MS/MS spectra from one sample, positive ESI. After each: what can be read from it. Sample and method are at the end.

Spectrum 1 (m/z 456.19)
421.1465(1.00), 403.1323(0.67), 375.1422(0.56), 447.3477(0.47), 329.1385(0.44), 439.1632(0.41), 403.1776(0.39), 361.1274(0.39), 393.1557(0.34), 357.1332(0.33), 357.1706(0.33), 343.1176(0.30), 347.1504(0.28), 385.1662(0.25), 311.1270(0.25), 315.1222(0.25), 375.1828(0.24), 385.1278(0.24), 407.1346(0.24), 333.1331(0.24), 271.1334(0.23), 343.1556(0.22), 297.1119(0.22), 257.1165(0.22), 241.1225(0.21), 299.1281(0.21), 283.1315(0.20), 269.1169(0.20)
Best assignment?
No confident formula. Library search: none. Retention time: 312 s.

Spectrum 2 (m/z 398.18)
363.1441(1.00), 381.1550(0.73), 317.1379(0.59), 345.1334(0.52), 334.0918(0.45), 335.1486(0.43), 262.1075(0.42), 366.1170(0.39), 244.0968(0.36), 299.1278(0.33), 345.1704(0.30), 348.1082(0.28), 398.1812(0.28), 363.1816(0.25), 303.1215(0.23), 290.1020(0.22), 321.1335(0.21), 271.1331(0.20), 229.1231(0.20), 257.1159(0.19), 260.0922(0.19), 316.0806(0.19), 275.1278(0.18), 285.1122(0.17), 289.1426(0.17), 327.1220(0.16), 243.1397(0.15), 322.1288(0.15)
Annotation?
No confident formula. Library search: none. Retention time: 312 s.

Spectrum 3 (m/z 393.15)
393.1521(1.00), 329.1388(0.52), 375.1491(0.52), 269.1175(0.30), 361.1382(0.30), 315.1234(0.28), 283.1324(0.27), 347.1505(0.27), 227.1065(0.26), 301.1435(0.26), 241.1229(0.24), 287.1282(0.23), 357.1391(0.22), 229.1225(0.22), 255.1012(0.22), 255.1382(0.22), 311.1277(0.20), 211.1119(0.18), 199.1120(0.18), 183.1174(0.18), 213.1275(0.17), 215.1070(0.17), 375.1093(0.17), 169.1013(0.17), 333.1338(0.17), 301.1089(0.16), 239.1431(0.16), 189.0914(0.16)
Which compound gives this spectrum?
Likely calcium adduct ion: CaC15H31NO6S+. Retention time: 312 s.

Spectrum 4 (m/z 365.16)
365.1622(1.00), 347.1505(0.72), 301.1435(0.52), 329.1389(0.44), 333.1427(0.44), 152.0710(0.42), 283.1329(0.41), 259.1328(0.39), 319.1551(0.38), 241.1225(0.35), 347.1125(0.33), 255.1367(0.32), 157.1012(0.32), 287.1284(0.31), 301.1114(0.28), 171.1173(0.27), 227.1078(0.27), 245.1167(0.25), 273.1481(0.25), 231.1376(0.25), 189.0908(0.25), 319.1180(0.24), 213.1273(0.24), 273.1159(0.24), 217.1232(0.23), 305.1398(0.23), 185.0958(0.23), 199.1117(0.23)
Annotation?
By mass alone: 171.1173 C13H15+, 157.1012 C12H13+, 152.0710 C8H10NO2+. No confident formula. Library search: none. Retention time: 313 s.

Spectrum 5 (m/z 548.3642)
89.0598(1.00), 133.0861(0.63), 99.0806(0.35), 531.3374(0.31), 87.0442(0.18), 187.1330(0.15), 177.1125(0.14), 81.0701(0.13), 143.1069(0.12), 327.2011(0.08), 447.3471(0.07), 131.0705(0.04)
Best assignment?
By mass alone: 143.1069 C8H15O2+, 133.0861 C6H13O3+, 99.0806 C6H11O+, 89.0598 C4H9O2+, 87.0442 C4H7O2+, 81.0701 C6H9+. No confident formula. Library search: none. Retention time: 313 s.

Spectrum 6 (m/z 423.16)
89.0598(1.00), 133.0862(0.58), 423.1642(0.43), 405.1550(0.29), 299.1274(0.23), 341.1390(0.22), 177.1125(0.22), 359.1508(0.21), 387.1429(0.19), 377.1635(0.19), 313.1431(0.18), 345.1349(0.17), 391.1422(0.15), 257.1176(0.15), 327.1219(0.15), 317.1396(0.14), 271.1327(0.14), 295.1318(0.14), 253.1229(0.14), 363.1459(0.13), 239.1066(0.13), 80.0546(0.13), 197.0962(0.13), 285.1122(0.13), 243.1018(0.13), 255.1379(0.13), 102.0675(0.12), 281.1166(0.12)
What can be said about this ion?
Likely calcium adduct ion: CaC16H33NO7S+. A better scan would help confirm this. Retention time: 313 s.

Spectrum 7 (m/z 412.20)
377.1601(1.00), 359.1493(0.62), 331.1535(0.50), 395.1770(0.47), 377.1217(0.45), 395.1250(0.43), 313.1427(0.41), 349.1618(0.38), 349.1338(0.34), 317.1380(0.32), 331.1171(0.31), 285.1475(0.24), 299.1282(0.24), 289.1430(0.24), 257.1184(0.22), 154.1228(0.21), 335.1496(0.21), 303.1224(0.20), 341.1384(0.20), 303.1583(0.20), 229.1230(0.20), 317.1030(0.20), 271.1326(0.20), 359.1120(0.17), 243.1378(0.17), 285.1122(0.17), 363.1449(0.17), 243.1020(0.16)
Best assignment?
By mass alone: 154.1228 C9H16NO+. No confident formula. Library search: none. Retention time: 314 s.

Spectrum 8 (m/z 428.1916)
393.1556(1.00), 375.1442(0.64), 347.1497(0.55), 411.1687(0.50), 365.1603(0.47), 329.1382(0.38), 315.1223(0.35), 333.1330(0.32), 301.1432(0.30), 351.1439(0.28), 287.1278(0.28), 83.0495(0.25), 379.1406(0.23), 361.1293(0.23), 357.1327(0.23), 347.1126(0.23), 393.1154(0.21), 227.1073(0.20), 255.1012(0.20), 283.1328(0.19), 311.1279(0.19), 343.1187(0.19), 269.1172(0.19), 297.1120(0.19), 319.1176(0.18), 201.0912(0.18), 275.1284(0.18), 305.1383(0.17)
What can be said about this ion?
By mass alone: 83.0495 C5H7O+. No confident formula. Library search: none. Retention time: 315 s.

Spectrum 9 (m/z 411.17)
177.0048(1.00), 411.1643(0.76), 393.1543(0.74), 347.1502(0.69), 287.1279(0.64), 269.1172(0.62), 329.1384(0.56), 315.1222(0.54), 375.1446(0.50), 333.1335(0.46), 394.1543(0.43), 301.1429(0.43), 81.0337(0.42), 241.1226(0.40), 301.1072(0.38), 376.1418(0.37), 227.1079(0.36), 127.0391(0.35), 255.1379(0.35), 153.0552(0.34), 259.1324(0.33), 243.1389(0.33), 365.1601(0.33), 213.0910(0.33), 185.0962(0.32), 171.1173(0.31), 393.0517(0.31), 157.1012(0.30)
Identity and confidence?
Likely calcium adduct ion: CaC14H33N3O6S+. Retention time: 315 s.

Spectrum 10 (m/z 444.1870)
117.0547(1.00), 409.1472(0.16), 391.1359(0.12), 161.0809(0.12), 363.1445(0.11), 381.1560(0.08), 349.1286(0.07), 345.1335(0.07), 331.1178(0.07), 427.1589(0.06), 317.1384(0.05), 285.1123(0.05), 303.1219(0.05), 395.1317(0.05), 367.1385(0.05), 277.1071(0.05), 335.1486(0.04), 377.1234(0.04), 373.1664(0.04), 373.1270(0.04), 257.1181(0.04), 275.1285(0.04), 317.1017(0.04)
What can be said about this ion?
By mass alone: 117.0547 C5H9O3+. No confident formula. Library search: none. Retention time: 316 s.

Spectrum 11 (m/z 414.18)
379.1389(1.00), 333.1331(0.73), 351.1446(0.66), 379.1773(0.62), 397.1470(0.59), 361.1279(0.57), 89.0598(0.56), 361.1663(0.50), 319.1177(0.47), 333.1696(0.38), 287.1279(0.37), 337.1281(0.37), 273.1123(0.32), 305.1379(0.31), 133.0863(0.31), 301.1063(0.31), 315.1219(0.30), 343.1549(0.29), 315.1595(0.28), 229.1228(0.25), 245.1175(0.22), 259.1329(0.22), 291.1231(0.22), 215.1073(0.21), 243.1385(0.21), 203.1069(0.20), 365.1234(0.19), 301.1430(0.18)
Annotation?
Reads as metal adduct ion. Retention time: 316 s.

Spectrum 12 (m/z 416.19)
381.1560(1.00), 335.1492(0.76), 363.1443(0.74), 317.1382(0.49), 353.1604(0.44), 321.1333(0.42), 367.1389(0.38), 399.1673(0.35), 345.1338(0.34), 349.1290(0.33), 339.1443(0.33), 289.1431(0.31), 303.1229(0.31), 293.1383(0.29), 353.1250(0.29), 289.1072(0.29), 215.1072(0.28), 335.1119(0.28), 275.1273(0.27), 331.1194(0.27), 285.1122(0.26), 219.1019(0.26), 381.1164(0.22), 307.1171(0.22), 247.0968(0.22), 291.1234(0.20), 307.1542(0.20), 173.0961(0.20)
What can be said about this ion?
No confident formula. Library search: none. Retention time: 317 s.

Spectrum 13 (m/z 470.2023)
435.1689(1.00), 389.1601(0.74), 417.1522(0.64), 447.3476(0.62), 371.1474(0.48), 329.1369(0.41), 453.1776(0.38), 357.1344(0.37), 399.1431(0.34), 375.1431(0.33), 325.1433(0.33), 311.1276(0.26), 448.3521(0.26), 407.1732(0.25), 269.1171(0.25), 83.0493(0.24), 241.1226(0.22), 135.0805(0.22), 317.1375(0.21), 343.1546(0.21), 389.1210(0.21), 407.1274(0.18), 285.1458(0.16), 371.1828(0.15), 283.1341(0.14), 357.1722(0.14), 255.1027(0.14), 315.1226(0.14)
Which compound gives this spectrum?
By mass alone: 135.0805 C9H11O+, 83.0493 C5H7O+. No confident formula. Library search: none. Retention time: 319 s.

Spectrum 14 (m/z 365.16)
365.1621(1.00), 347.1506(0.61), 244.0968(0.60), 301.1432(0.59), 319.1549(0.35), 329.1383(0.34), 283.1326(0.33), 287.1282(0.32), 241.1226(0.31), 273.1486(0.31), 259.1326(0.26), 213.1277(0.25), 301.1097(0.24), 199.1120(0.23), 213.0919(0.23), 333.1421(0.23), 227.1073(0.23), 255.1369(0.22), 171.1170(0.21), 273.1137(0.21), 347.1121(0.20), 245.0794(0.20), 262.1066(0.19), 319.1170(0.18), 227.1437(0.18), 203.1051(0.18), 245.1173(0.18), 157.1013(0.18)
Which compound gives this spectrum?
By mass alone: 171.1170 C13H15+, 157.1013 C12H13+. No confident formula. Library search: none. Retention time: 320 s.

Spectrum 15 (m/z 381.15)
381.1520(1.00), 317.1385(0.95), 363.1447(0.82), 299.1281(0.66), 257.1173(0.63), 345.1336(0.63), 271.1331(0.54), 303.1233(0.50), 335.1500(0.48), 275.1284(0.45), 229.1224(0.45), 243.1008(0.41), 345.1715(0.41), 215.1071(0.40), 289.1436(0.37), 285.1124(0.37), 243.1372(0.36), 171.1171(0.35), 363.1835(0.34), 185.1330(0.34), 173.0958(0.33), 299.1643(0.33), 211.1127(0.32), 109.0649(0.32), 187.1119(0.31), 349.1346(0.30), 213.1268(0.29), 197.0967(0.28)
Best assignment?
By mass alone: 171.1171 C13H15+, 109.0649 C7H9O+. No confident formula. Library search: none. Retention time: 320 s.

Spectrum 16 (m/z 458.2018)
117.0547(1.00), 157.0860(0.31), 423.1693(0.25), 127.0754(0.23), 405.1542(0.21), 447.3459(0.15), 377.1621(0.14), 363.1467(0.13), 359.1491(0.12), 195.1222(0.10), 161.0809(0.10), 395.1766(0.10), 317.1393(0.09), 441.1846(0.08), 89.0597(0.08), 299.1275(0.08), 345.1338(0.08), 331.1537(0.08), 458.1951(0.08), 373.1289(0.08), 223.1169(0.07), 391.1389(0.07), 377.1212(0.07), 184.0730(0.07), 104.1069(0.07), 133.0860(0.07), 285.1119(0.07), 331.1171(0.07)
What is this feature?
By mass alone: 157.0860 C8H13O3+, 133.0860 C6H13O3+, 127.0754 C7H11O2+, 117.0547 C5H9O3+, 104.1069 C5H14NO+, 89.0597 C4H9O2+. No confident formula. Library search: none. Retention time: 322 s.

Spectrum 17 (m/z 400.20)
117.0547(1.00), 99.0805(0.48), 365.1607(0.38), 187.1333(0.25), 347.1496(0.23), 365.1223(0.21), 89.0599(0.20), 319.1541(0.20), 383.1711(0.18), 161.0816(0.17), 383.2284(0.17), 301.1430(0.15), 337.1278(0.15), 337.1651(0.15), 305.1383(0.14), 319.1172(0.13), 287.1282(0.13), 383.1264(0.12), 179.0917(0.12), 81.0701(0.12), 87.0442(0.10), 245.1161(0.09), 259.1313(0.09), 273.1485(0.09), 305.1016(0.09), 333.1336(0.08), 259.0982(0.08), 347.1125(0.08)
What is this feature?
By mass alone: 117.0547 C5H9O3+, 99.0805 C6H11O+, 89.0599 C4H9O2+, 87.0442 C4H7O2+, 81.0701 C6H9+. No confident formula. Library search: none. Retention time: 324 s.

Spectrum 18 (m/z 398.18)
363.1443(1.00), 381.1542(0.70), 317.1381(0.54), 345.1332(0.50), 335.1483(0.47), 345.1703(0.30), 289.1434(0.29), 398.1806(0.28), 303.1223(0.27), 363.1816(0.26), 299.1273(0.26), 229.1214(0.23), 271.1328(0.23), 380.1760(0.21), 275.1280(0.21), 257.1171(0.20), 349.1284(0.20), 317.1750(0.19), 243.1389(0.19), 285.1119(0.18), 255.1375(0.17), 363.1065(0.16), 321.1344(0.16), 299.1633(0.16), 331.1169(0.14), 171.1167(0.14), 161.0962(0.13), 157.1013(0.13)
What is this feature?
By mass alone: 171.1167 C13H15+, 157.1013 C12H13+. No confident formula. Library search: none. Retention time: 324 s.

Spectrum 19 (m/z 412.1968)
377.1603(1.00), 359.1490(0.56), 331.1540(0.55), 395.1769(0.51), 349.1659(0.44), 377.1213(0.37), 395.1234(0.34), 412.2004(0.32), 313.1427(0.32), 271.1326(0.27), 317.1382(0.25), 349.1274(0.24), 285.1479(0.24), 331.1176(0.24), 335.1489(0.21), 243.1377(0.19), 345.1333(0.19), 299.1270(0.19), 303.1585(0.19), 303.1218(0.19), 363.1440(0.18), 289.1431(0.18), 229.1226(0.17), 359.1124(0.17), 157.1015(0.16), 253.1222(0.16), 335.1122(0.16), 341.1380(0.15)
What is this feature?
By mass alone: 157.1015 C12H13+. No confident formula. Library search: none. Retention time: 325 s.

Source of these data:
Source given for the study: environmental samples
MS platform: Q Exactive
Preparation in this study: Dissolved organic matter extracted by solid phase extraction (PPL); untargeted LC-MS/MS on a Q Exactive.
This injection: material: coral reef dissolved organic matter (PPL extract); extract: solid phase extraction PPL; setting: coral reef incubation experiment
Study: Coral reef DOM - REACTOME Hawaii 2017
Keywords: Coral, Incubation, Marine DOM
